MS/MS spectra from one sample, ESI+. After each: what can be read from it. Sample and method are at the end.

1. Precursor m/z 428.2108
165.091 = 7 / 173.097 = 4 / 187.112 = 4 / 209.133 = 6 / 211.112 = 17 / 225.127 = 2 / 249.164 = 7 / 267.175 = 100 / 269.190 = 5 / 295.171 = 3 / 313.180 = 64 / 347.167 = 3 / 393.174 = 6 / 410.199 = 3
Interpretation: Composition C21H34NO6S+; not identified further. Likely class: Benzopyrans. A better scan would help confirm this. Elutes at 3.4 min.

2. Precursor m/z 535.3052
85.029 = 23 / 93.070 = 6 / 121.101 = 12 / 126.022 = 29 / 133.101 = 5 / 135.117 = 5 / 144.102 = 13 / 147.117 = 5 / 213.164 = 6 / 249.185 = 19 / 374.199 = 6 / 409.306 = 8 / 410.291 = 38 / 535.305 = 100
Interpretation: Likely formula C25H46N2O8S ([M+H]+, ion C25H47N2O8S+). Elutes at 3.3 min.
Possible structures for C25H46N2O8S [M+H]+ (probability): C[N+](C)(C)CC(CC(=O)[O-])OC(=O)CCCCCCCC=CCCCCCC(=O)NCCS(=O)(=O)O (in silico) (0.18); other (0.82)

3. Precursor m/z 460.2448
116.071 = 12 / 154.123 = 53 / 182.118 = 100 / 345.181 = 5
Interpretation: Best ion formula, uncertain: C22H35N3NaO6+. Another ion of the same compound would help confirm this. Elutes at 2.7 min.

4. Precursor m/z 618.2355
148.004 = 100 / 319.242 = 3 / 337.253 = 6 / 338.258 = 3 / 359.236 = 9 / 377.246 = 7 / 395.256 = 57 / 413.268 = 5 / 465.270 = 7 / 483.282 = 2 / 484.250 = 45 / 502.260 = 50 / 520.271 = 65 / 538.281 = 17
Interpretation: [M+Na]+ of C26H45NO10S2; a weak lead is 3-Sulfocholyltaurine, CC(CCC(=O)NCCS(=O)(=O)O)C1CCC2C3C(O)CC4CC(OS(=O)(=O)O)CCC4(C)C3CC(O)C12C or something close to it. Likely class: Steroids and steroid derivatives. Elutes at 2.8 min.
Possible structures for C26H45NO10S2 [M+Na]+ (probability): 3-Sulfocholyltaurine, CC(CCC(=O)NCCS(=O)(=O)O)C1CCC2C3C(O)CC4CC(OS(=O)(=O)O)CCC4(C)C3CC(O)C12C (0.14); CC(CCC(=O)NCCS(=O)(=O)O)C1CCC2C3C(OS(=O)(=O)O)CC4CC(O)CCC4(C)C3CC(O)C12C (0.09); CC(CCC(=O)NCCS(=O)(=O)O)C1CCC2C3C(OS(=O)(=O)O)C(O)C4CC(O)CCC4(C)C3CCC12C (0.07); other (0.70)

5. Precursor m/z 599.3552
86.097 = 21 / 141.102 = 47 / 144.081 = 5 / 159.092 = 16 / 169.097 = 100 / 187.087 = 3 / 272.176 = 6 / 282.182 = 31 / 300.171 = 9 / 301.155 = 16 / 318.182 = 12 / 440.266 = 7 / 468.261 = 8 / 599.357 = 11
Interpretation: [M+H]+ of C31H46N6O6; a weak lead is CCC(C)C(NC(=O)C(C)NC(=O)C1CCCN1C(=O)C(N)Cc1c[nH]c2ccccc12)C(=O)NC(CC(C)C)C(=O)O or something close to it. Likely class: Polypeptides. Elutes at 2.8 min.

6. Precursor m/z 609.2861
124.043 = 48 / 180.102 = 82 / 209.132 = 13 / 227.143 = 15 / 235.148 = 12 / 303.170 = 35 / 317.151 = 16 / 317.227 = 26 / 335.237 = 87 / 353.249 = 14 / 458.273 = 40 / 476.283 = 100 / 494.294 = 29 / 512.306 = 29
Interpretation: Likely formula C27H45NO9S2 ([M+NH4]+, ion C27H49N2O9S2+). Elutes at 3.3 min.
Possible structures for C27H45NO9S2 [M+NH4]+ (probability): CC(CCC(=O)NCCS(C)(=O)=O)C1CCC2C3C(=O)CC4CC(OS(=O)(=O)O)CCC4(C)C3CC(O)C12C (in silico) (0.15); other (0.85)

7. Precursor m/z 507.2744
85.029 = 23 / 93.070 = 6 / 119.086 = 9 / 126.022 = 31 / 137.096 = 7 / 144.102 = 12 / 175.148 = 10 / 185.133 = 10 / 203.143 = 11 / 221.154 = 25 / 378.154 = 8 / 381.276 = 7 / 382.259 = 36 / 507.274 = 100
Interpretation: Likely formula C23H42N2O8S ([M+H]+, ion C23H43N2O8S+). Elutes at 2.8 min.
Possible structures for C23H42N2O8S [M+H]+ (probability): C[N+](C)(C)CC(CC(=O)[O-])OC(=O)CCCCCCCC=CCCCC(=O)NCCS(=O)(=O)O (in silico) (0.11); other (0.89)

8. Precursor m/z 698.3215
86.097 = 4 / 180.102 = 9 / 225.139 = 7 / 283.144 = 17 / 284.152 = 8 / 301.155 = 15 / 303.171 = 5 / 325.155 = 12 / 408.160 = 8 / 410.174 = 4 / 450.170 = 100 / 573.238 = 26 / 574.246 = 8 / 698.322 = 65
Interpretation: Best ion formula, uncertain: C35H48N5O8S+. Elutes at 2.8 min.
Possible structures for C35H47N5O8S [M+H]+ (probability): C=CC1=C(C)C(Cc2[nH]c(Cc3[nH]c(CC4NC(=O)C(CC)=C4C)c(C)c3CCC(=O)O)c(CCC(=O)NCCS(=O)(=O)O)c2C)NC1=O (in silico) (0.15); other (0.85)

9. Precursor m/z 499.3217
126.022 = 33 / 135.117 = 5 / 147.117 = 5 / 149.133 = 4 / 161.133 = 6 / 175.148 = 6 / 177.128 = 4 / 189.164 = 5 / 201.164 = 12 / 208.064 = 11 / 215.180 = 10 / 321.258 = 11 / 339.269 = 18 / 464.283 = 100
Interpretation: Best ion formula, uncertain: C26H47N2O5S+. Elutes at 3.2 min.
Possible structures (probability): CC(CCC(=O)NCCS(=O)(=O)O)C1CCC2C3CC=C4CC(O)CCC4(C)C3CCC12C as [M+NH4]+ (0.09); CC(CCC(=O)NCCS(=O)(=O)O)C1CCC2C3C(O)CC4CC=CCC4(C)C3CCC12C as [M+NH4]+ (in silico) (0.03); CC(CCC(=O)NCCS(=O)(=O)O)C1CCC2C3C(O)CC4CC(N)CCC4(C)C3CCC12C as [M+H]+ (0.03); other (0.85)

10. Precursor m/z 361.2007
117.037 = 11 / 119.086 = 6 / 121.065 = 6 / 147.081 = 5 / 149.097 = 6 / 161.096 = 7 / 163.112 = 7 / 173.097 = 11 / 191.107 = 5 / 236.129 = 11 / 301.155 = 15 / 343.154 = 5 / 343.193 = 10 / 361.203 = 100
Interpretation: Likely formula C21H28O5 ([M+H]+, ion C21H29O5+). Elutes at 3.3 min.

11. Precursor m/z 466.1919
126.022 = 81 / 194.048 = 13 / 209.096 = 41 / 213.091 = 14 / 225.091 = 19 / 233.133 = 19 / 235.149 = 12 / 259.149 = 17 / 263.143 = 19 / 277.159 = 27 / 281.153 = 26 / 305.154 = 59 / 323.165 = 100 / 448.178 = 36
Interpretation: Best ion formula, uncertain: C23H32NO7S+. Elutes at 3.1 min.

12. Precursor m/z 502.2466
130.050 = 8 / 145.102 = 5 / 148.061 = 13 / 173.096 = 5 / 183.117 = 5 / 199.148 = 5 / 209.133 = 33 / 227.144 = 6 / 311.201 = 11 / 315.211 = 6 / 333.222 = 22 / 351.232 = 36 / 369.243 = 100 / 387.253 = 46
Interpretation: Likely formula C24H36O8S ([M+NH4]+, ion C24H40NO8S+). Elutes at 3.3 min.

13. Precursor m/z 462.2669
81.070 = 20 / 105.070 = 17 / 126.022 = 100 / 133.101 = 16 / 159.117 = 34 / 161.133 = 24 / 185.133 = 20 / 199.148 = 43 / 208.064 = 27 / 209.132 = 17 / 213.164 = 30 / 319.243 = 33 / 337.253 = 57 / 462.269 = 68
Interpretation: Best ion formula, uncertain: C26H40NO4S+. Possibly formed in the source. Elutes at 3.2 min.

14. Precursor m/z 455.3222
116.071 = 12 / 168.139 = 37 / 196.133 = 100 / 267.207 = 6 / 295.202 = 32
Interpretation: Formula candidates: C23H43N4O5+ (100% of fragment height). Small ions: 168.139 C10H18NO+, 116.071 C5H10NO2+. Elutes at 3.2 min.

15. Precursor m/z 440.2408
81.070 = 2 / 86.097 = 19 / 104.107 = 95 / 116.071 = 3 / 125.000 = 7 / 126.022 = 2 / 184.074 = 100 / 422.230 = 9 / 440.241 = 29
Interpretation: A weak lead: PC 11:0, C19H38NO8P, [M+H]+. Elutes at 2.7 min.

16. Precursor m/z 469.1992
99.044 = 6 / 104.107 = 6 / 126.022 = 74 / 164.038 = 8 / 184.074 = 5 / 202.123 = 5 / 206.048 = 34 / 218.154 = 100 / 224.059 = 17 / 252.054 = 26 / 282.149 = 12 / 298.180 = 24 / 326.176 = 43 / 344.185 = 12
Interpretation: Small ions: 104.107 C5H14NO+, 99.044 C5H7O2+. Elutes at 3.4 min.

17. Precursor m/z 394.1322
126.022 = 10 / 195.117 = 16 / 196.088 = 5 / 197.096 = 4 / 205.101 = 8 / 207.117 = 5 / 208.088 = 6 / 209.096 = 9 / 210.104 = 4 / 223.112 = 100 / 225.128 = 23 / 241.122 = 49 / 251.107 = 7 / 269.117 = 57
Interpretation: Formula candidates: C19H24NO6S+ (97% of fragment height); C22H21ClN3O2+ (97% of fragment height). Elutes at 3.3 min.

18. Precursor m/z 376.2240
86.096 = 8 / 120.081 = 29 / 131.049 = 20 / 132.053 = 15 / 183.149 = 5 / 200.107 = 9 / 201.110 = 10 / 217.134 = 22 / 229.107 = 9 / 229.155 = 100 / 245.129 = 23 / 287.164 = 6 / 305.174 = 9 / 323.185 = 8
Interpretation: Likely formula C20H29N3O4 ([M+H]+, ion C20H30N3O4+). Elutes at 2.7 min.
Possible structures for C20H29N3O4 [M+H]+ (probability): Phe-Pro-Ile, CCC(C)C(NC(=O)C1CCCN1C(=O)C(N)Cc1ccccc1)C(=O)O (0.40); CC(C)C(NC(=O)C1CCN(C(=O)C(N)Cc2ccccc2)CC1)C(=O)O (0.10); other (0.50)

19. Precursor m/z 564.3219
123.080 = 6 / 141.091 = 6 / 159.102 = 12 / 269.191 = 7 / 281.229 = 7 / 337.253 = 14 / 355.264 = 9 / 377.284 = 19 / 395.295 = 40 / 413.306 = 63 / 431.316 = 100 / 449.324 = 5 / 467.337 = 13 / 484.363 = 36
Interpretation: Best ion formula, uncertain: C27H50NO9S+. Elutes at 3.2 min.

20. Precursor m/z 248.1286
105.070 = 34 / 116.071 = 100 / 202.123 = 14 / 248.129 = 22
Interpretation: Tentatively 1-(3-phenylpropanoyl)pyrrolidine-2-carboxylic acid, O=C(O)C1CCCN1C(=O)CCc1ccccc1 (C14H17NO3, [M+H]+). Likely class: Carboxylic acids and derivatives. Elutes at 3.1 min.
Possible structures for C14H17NO3 [M+H]+ (probability): 1-(3-phenylpropanoyl)pyrrolidine-2-carboxylic acid, O=C(O)C1CCCN1C(=O)CCc1ccccc1 (0.59); other (0.41)

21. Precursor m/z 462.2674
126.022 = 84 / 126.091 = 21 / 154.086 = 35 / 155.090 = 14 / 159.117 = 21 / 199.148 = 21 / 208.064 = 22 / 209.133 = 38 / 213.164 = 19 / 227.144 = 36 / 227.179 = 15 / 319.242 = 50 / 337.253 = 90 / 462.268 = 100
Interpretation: Best ion formula, uncertain: C26H40NO4S+. Elutes at 2.8 min.

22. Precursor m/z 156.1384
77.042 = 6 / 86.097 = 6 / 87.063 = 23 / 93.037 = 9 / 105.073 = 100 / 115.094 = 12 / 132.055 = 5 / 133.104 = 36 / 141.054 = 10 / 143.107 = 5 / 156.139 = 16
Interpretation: Composition C9H18NO+; not identified further. Possibly formed in the source. Some main peaks are unassigned, so the spectrum may be mixed. Elutes at 3.0 min.

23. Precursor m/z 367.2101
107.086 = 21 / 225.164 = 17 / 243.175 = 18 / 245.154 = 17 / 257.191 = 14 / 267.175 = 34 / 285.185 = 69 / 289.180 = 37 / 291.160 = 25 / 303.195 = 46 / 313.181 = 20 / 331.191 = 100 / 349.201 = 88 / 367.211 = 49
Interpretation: Likely formula C20H30O6 ([M+H]+, ion C20H31O6+). Elutes at 2.8 min.

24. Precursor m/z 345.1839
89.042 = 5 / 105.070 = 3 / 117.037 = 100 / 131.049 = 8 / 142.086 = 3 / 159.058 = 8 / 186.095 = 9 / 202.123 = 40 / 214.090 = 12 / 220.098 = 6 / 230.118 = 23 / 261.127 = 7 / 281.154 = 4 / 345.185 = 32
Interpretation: Best ion formula, uncertain: C16H29N2O4S+. Another ion of the same compound would help confirm this. Elutes at 3.1 min.

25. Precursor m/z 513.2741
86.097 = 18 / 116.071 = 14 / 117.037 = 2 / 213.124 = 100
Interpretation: Formula candidates: C24H41N4O6S+ (100% of fragment height). Small ions: 116.071 C5H10NO2+, 86.097 C5H12N+. Elutes at 2.7 min.

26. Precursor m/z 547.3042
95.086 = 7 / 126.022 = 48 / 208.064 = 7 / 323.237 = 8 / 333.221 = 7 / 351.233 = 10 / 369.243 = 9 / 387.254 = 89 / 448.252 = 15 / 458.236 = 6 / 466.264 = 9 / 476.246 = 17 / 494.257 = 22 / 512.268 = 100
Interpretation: Best ion formula, uncertain: C26H47N2O8S+. Another ion of the same compound would help confirm this. Elutes at 3.1 min.

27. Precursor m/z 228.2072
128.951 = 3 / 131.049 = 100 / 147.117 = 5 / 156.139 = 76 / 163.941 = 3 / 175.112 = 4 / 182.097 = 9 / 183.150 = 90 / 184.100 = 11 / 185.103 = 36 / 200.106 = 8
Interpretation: Best ion formula, uncertain: C12H26N3O+. This spectrum alone may not be enough to confirm it. Elutes at 3.0 min.

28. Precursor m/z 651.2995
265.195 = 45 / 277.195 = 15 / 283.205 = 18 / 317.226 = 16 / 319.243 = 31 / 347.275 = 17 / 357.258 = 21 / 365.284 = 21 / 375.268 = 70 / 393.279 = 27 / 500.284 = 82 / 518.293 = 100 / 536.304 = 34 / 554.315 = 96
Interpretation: No annotation. Elutes at 3.3 min.

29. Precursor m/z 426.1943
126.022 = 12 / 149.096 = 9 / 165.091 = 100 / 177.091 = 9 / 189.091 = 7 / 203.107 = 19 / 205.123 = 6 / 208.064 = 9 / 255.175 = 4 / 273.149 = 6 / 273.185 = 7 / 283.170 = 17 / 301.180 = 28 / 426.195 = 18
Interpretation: Likely formula C21H31NO6S ([M+H]+, ion C21H32NO6S+). Elutes at 3.2 min.

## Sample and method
Source: Mus musculus
Acquired on: Q Exactive
Material: feces
Data set: IHCair BSH mouse fecal QE
